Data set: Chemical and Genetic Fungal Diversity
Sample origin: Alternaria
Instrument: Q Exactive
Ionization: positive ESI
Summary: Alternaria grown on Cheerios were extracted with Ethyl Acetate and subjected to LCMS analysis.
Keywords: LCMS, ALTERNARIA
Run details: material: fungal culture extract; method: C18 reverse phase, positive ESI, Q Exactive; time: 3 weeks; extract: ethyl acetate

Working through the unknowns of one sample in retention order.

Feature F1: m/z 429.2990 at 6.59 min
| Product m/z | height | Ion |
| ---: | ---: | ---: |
| 95.0489 | 0.04 |  |
| 95.0852 | 0.07 | C7H11+ |
| 105.0696 | 0.05 | C8H9+ |
| 107.0852 | 0.05 | C8H11+ |
| 109.0645 | 0.06 | C7H9O+ |
| 109.1009 | 0.04 |  |
| 119.0852 | 0.05 | C9H11+ |
| 121.0644 | 0.18 | C8H9O+ |
| 123.0800 | 0.06 | C8H11O+ |
| 131.0851 | 0.04 |  |
| 137.0957 | 0.08 | C9H13O+ |
| 157.1006 | 0.04 |  |
| 161.1320 | 0.19 | C12H17+ |
| 165.0905 | 0.14 | C10H13O2+ |
| 170.1170 | 0.08 |  |
| 179.1061 | 0.16 | C11H15O2+ |
| 182.1171 | 0.04 |  |
| 213.1631 | 0.12 | C16H21+ |
| 214.1067 | 0.28 |  |
| 231.1736 | 0.25 | C16H23O+ |
| 269.1891 | 0.08 | C19H25O+ |
| 315.2307 | 0.23 | C21H31O2+ |
| 316.2313 | 0.05 |  |
| 393.2774 | 0.09 | C27H37O2+ (loss of 2 H2O) |
| 394.2752 | 0.05 |  |
| 411.2878 | 1.00 | C27H39O3+ (loss of H2O) |
| 412.2867 | 0.38 |  |
| 429.2981 | 0.42 | precursor |
Interpretation: Likely formula C27H40O4 ([M+H]+, ion C27H41O4+). (p = 0.78)

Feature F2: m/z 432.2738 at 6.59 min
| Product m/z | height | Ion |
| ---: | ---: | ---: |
| 69.0698 | 0.11 | C5H9+ |
| 95.0853 | 0.09 | C7H11+ |
| 105.0696 | 0.07 | C8H9+ |
| 109.1009 | 0.09 | C8H13+ |
| 119.0852 | 0.14 | C9H11+ |
| 121.0644 | 0.09 | C8H9O+ |
| 125.0958 | 0.09 | C8H13O+ |
| 161.1321 | 0.11 | C12H17+ |
| 170.1170 | 0.34 | C9H16NO2+ |
| 171.1203 | 0.12 |  |
| 179.1060 | 0.08 | C11H15O2+ |
| 182.1168 | 0.09 | C10H16NO2+ |
| 214.1068 | 0.62 | C10H16NO4+ |
| 215.1102 | 0.35 |  |
| 215.1790 | 0.19 | C16H23+ |
| 253.1944 | 0.08 | C19H25+ |
| 255.2101 | 0.08 | C19H27+ |
| 271.2049 | 0.17 | C19H27O+ |
| 273.2205 | 0.12 | C19H29O+ |
| 276.1586 | 0.18 | C16H22NO3+ |
| 317.2381 | 0.08 |  |
| 322.1637 | 0.19 | C17H24NO5+ |
| 341.2294 | 0.09 |  |
| 359.2391 | 0.08 |  |
| 395.2826 | 0.14 |  |
| 413.2926 | 1.00 |  |
| 414.3033 | 0.28 |  |
| 432.2733 | 0.39 | precursor |
Interpretation: Best ion formula, uncertain: C25H38NO5+. A better scan would help confirm this. (p = 0.76)

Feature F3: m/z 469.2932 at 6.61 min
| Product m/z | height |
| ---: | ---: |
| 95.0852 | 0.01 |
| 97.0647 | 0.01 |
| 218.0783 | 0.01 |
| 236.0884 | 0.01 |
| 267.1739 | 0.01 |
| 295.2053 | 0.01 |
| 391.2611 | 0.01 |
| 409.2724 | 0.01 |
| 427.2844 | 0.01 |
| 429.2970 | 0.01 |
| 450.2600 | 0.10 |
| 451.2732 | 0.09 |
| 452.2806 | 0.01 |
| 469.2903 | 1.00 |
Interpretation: Best ion formula, uncertain: C27H42NaO5+. This ion alone may not settle the call.

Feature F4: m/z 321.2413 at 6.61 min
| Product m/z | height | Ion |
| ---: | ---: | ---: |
| 67.0542 | 0.02 | C5H7+ |
| 69.0698 | 0.04 | C5H9+ |
| 71.0854 | 0.02 | C5H11+ |
| 81.0697 | 0.04 | C6H9+ |
| 83.0853 | 0.02 | C6H11+ |
| 93.0697 | 0.03 | C7H9+ |
| 95.0852 | 0.06 | C7H11+ |
| 99.0803 | 0.03 | C6H11O+ |
| 107.0853 | 0.03 | C8H11+ |
| 109.0647 | 0.03 | C7H9O+ |
| 109.1009 | 0.03 | C8H13+ |
| 119.0852 | 0.03 | C9H11+ |
| 121.1008 | 0.04 | C9H13+ |
| 123.0801 | 0.18 | C8H11O+ |
| 133.1009 | 0.02 | C10H13+ |
| 137.0959 | 0.02 | C9H13O+ |
| 139.1113 | 0.02 | C9H15O+ |
| 145.1007 | 0.02 | C11H13+ |
| 147.1166 | 0.02 | C11H15+ |
| 149.1320 | 0.02 | C11H17+ |
| 161.1323 | 0.02 | C12H17+ |
| 163.1116 | 0.02 | C11H15O+ |
| 179.1425 | 0.46 | C12H19O+ |
| 180.1462 | 0.03 |  |
| 261.2204 | 0.02 |  |
| 265.1791 | 0.21 | C16H25O3+ (loss of C4H8) |
| 303.2305 | 0.06 | C20H31O2+ (loss of H2O) |
| 321.2412 | 1.00 | precursor |
Interpretation: A weak lead: FA 20:4;O, C20H32O3, [M+H]+. (p = 0.53)

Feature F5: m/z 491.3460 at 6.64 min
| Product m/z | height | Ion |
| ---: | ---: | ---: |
| 57.0700 | 0.08 | C4H9+ |
| 69.0699 | 0.07 | C5H9+ |
| 95.0850 | 0.08 | C7H11+ |
| 100.0390 | 0.23 | C4H6NO2+ |
| 107.0852 | 0.05 | C8H11+ |
| 109.1011 | 0.06 | C8H13+ |
| 119.0851 | 0.04 | C9H11+ |
| 121.0644 | 0.07 | C8H9O+ |
| 121.1010 | 0.05 | C9H13+ |
| 161.1320 | 0.10 | C12H17+ |
| 165.0901 | 0.05 | C10H13O2+ |
| 168.1013 | 0.04 | C9H14NO2+ |
| 170.1173 | 0.04 | C9H16NO2+ |
| 171.1165 | 0.09 | C13H15+ |
| 217.1948 | 0.06 | C16H25+ |
| 236.0884 | 0.05 |  |
| 241.1947 | 0.06 | C18H25+ |
| 243.1731 | 0.07 | C17H23O+ |
| 253.1947 | 0.07 | C19H25+ |
| 271.2041 | 0.06 | C19H27O+ |
| 285.1835 | 0.06 | C19H25O2+ |
| 316.2257 | 0.14 | C20H30NO2+ |
| 406.2337 | 0.05 |  |
| 428.2779 | 0.06 | C26H38NO4+ (loss of C2H9NO) |
| 446.2884 | 1.00 | C26H40NO5+ (loss of C2H7N) |
| 447.2924 | 0.13 |  |
| 450.2603 | 0.50 |  |
| 451.2627 | 0.09 |  |
Interpretation: Best ion formula, uncertain: C28H47N2O5+. (p = 0.56)

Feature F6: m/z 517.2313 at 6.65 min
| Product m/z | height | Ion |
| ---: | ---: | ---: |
| 57.0691 | 0.01 |  |
| 70.0876 | 0.01 |  |
| 81.0686 | 0.01 |  |
| 89.0582 | 0.01 |  |
| 95.0839 | 0.01 |  |
| 107.0836 | 0.01 |  |
| 109.0993 | 0.01 |  |
| 119.0839 | 0.01 |  |
| 121.0995 | 0.01 |  |
| 230.0812 | 0.01 |  |
| 263.2347 | 0.01 |  |
| 294.2413 | 0.01 |  |
| 481.2544 | 0.30 | C27H38NaO6+ (loss of HCl) |
| 482.2569 | 0.04 |  |
| 499.3019 | 0.01 |  |
| 517.2313 | 1.00 | precursor |
Interpretation: Likely formula C27H39ClO6 ([M+Na]+, ion C27H39ClNaO6+). A better scan would help confirm this. (p = 0.81)

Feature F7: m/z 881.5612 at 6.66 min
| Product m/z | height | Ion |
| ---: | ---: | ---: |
| 236.0885 | 0.12 | C10H15NNaO4+ |
| 257.1867 | 0.04 | C16H26NaO+ |
| 434.2650 | 0.09 | C26H37NNaO3+ |
| 452.2753 | 1.00 | C26H39NNaO4+ |
| 453.2786 | 0.14 |  |
Interpretation: [2M+Na]+ of C26H39NO4; a weak lead is Antibiotic PF 1052, CCC(C)C1C(=O)C(=C(O)C2C3C(C)CC(C)CC3C=CC2C2(C)OC2C)C(=O)N1C or something close to it. This ion alone may not settle the call. (p = 0.61)

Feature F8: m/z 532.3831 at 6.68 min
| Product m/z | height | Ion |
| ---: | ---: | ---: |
| 57.0700 | 0.53 | C4H9+ (piece *C(C)(C)C) |
| 87.0439 | 0.10 | C4H7O2+ |
| 89.0595 | 1.00 |  |
| 93.0696 | 0.03 |  |
| 102.1275 | 0.08 |  |
| 121.0645 | 0.37 | C8H9O+ |
| 130.0860 | 0.04 |  |
| 131.0698 | 0.02 |  |
| 133.0856 | 0.65 |  |
| 147.0800 | 0.13 | C10H11O+ |
| 149.0956 | 0.04 |  |
| 165.0906 | 0.28 | C10H13O2+ |
| 177.1119 | 0.18 |  |
| 191.1063 | 0.04 |  |
| 209.1167 | 0.12 | C12H17O3+ |
| 221.1383 | 0.03 |  |
| 233.1893 | 0.29 | C16H25O+ (piece *CCOc1ccc(C(C)(C)CC(C)(C)C)cc1) |
| 234.1928 | 0.02 |  |
| 259.2048 | 0.02 |  |
| 277.2154 | 0.34 | C18H29O2+ (piece *CCOCCOc1ccc(C(C)(C)CC(C)(C)C)cc1) |
| 278.2185 | 0.04 |  |
| 315.1793 | 0.03 |  |
| 321.2413 | 0.07 |  |
| 403.2311 | 0.25 | C20H35O8+ (piece *c1ccc(OCCOCCOCCOCCOCCOCCOCCO)cc1) |
| 404.2337 | 0.03 |  |
| 515.3566 | 0.25 | C28H51O8+ (loss of NH3) |
| 516.3590 | 0.04 |  |
| 532.3853 | 0.07 | precursor |
Interpretation: [M+NH4]+ of C28H50O8, probably CC(C)(C)CC(C)(C)c1ccc(OCCOCCOCCOCCOCCOCCOCCO)cc1. Class: Benzene and substituted derivatives. (p = 0.76).
Structure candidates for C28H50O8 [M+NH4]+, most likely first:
- 0.76 CC(C)(C)CC(C)(C)c1ccc(OCCOCCOCCOCCOCCOCCOCCO)cc1
- 0.24 none of these

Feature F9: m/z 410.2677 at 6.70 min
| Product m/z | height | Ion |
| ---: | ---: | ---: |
| 69.0698 | 0.11 | C5H9+ |
| 81.0333 | 0.10 | C5H5O+ |
| 81.0697 | 0.08 | C6H9+ |
| 85.0645 | 0.12 | C5H9O+ |
| 95.0853 | 0.08 | C7H11+ |
| 97.0646 | 0.07 | C6H9O+ |
| 113.0593 | 0.08 | C6H9O2+ |
| 145.1007 | 0.10 | C11H13+ |
| 152.1066 | 0.11 | C9H14NO+ |
| 159.1164 | 0.07 | C12H15+ |
| 168.1015 | 0.17 | C9H14NO2+ |
| 170.1171 | 0.14 | C9H16NO2+ |
| 173.1321 | 0.08 | C13H17+ |
| 180.1378 | 0.22 | C11H18NO+ |
| 187.1476 | 0.41 | C14H19+ |
| 214.1068 | 1.00 |  |
| 215.1786 | 0.09 | C16H23+ |
| 223.1477 | 0.18 | C17H19+ |
| 265.1581 | 0.13 | C19H21O+ |
| 267.1737 | 0.10 | C19H23O+ |
| 269.1893 | 0.45 | C19H25O+ |
| 283.1687 | 0.20 | C19H23O2+ |
| 340.2622 | 0.27 | C23H34NO+ (loss of C3H2O2) |
| 368.2573 | 0.16 | C24H34NO2+ (loss of C2H2O) |
| 382.2726 | 0.26 | C25H36NO2+ (loss of CO) |
| 392.2573 | 0.41 | C26H34NO2+ (loss of H2O) |
| 393.2679 | 0.10 |  |
| 410.2678 | 0.83 | precursor |
Interpretation: Best ion formula, uncertain: C26H36NO3+. Possibly formed in the source. (p = 0.69)

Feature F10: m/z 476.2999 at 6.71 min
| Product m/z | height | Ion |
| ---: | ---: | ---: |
| 101.0595 | 0.02 |  |
| 135.0801 | 0.24 | C9H11O+ |
| 161.0956 | 0.04 |  |
| 173.0956 | 0.11 | C12H13O+ |
| 191.1061 | 1.00 | C12H15O2+ (piece *C(C)(C)c1ccc(OCC2CO2)cc1) |
| 192.1095 | 0.07 |  |
| 214.1067 | 0.02 |  |
| 309.2050 | 0.06 | C18H29O4+ (piece *C(C)(C)c1ccc(OCC(O)COCCOCCCC)cc1) |
| 323.1630 | 0.04 |  |
Interpretation: [M+NH4]+ of C27H38O6, probably CCCCOCCOCC(O)COc1ccc(C(C)(C)c2ccc(OCC3CO3)cc2)cc1. Class: Benzene and substituted derivatives. (p = 0.78).
Structure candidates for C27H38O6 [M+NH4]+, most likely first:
- 0.78 CCCCOCCOCC(O)COc1ccc(C(C)(C)c2ccc(OCC3CO3)cc2)cc1
- 0.22 none of these

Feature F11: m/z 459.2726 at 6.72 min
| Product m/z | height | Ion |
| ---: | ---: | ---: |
| 101.0595 | 0.03 |  |
| 107.0488 | 0.02 |  |
| 135.0800 | 0.29 | C9H11O+ |
| 161.0956 | 0.03 |  |
| 173.0956 | 0.16 | C12H13O+ |
| 191.1061 | 1.00 | C12H15O2+ (piece *C(C)(C)c1ccc(OCC2CO2)cc1) |
| 192.1095 | 0.08 |  |
| 235.1321 | 0.05 | C14H19O3+ |
| 309.2051 | 0.04 | C18H29O4+ (piece *C(C)(C)c1ccc(OCC(O)COCCOCCCC)cc1) |
| 323.1631 | 0.04 |  |
Interpretation: [M+H]+ of C27H38O6, probably CCCCOCCOCC(O)COc1ccc(C(C)(C)c2ccc(OCC3CO3)cc2)cc1. Class: Benzene and substituted derivatives. (p = 0.71).
Structure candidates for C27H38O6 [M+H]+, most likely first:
- 0.71 CCCCOCCOCC(O)COc1ccc(C(C)(C)c2ccc(OCC3CO3)cc2)cc1
- 0.29 none of these

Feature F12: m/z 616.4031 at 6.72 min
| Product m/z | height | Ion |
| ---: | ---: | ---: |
| 67.0542 | 0.05 | C5H7+ |
| 69.0698 | 0.03 |  |
| 79.0541 | 0.04 |  |
| 81.0697 | 0.09 | C6H9+ |
| 82.0649 | 0.08 | C5H8N+ |
| 83.0853 | 0.06 | C6H11+ |
| 85.0282 | 0.05 | C4H5O2+ |
| 93.0696 | 0.05 | C7H9+ |
| 94.0649 | 0.13 | C6H8N+ |
| 95.0488 | 0.03 |  |
| 95.0853 | 0.07 | C7H11+ |
| 97.1010 | 0.04 |  |
| 98.0963 | 0.04 |  |
| 108.0806 | 0.04 |  |
| 109.1008 | 0.04 |  |
| 120.0805 | 0.05 | C8H10N+ |
| 126.0910 | 0.21 | C7H12NO+ |
| 138.0910 | 1.00 | C8H12NO+ |
| 139.0943 | 0.04 |  |
| 156.1014 | 0.20 | C8H14NO2+ |
| 263.2365 | 0.04 |  |
| 280.2628 | 0.10 | C18H34NO+ |
| 372.3246 | 0.06 | C25H42NO+ |
| 388.3197 | 0.20 | C25H42NO2+ |
| 400.3194 | 0.09 |  |
| 418.3304 | 0.15 | C26H44NO3+ |
| 436.3407 | 0.33 | C26H46NO4+ |
| 437.3430 | 0.04 |  |
Interpretation: Likely formula C32H57NO10 ([M+H]+, ion C32H58NO10+). (p = 0.89)

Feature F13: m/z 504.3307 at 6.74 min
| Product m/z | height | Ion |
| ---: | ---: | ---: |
| 69.0698 | 0.08 | C5H9+ |
| 74.0962 | 0.60 | C4H12N+ |
| 81.0697 | 0.09 | C6H9+ |
| 95.0853 | 0.06 | C7H11+ |
| 109.1011 | 0.07 | C8H13+ |
| 119.0852 | 0.07 | C9H11+ |
| 135.0797 | 0.12 | C9H11O+ |
| 161.1315 | 0.11 | C12H17+ |
| 163.1478 | 0.06 | C12H19+ |
| 170.1170 | 0.30 | C9H16NO2+ |
| 171.1190 | 0.06 |  |
| 173.0957 | 0.07 | C12H13O+ |
| 177.0880 | 0.18 |  |
| 182.1173 | 0.11 | C10H16NO2+ |
| 191.1062 | 0.56 | C12H15O2+ |
| 207.0992 | 0.11 |  |
| 214.1068 | 1.00 | C10H16NO4+ |
| 215.1094 | 0.12 |  |
| 243.1740 | 0.06 | C17H23O+ |
| 340.2262 | 0.14 | C22H30NO2+ |
| 358.2361 | 0.16 | C22H32NO3+ |
| 394.2749 | 0.14 |  |
| 412.2829 | 0.89 | C26H38NO3+ (loss of C3H8O3) |
| 413.2865 | 0.42 |  |
| 430.2936 | 0.25 | C26H40NO4+ (loss of C3H6O2) |
| 431.2957 | 0.10 |  |
| 463.2865 | 0.10 |  |
| 504.3331 | 0.10 | precursor |
Interpretation: Likely formula C29H45NO6 ([M+H]+, ion C29H46NO6+). (p = 0.85)

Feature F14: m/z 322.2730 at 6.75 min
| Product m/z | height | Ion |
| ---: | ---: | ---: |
| 55.0544 | 0.02 |  |
| 62.0601 | 1.00 | C2H8NO+ |
| 67.0542 | 0.08 | C5H7+ |
| 69.0697 | 0.04 |  |
| 79.0541 | 0.04 |  |
| 81.0697 | 0.12 | C6H9+ |
| 83.0853 | 0.03 |  |
| 91.0540 | 0.03 |  |
| 93.0697 | 0.06 | C7H9+ |
| 95.0853 | 0.12 | C7H11+ |
| 107.0853 | 0.06 | C8H11+ |
| 109.1009 | 0.07 | C8H13+ |
| 119.0851 | 0.03 |  |
| 121.1008 | 0.07 | C9H13+ |
| 123.0797 | 0.02 |  |
| 123.1164 | 0.04 |  |
| 133.1011 | 0.03 |  |
| 135.0802 | 0.04 |  |
| 135.1164 | 0.05 | C10H15+ |
| 145.1003 | 0.03 |  |
| 149.1322 | 0.03 |  |
| 173.0956 | 0.19 | C12H13O+ |
| 179.1428 | 0.03 |  |
| 191.1062 | 0.09 |  |
| 261.2207 | 0.03 |  |
| 304.2625 | 0.03 |  |
| 305.1545 | 0.03 |  |
| 322.2754 | 0.12 | precursor |
Interpretation: A weak lead: NAE 18:3, C20H35NO2, [M+H]+. (p = 0.96)

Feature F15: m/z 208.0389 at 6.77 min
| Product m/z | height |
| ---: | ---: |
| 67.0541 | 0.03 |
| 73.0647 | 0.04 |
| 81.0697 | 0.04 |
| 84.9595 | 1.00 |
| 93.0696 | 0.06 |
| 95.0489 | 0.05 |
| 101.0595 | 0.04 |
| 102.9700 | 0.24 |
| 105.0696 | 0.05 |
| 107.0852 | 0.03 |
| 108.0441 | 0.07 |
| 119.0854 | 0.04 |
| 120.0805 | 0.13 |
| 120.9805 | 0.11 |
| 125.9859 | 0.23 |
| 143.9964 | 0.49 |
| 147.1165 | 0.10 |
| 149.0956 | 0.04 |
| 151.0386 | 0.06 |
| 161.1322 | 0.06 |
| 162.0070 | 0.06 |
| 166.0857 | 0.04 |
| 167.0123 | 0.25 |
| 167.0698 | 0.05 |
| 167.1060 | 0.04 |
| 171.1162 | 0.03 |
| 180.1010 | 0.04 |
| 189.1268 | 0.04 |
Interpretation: Likely calcium adduct ion: CaC7H10N3O2+. A better scan would help confirm this. (p = 0.79)
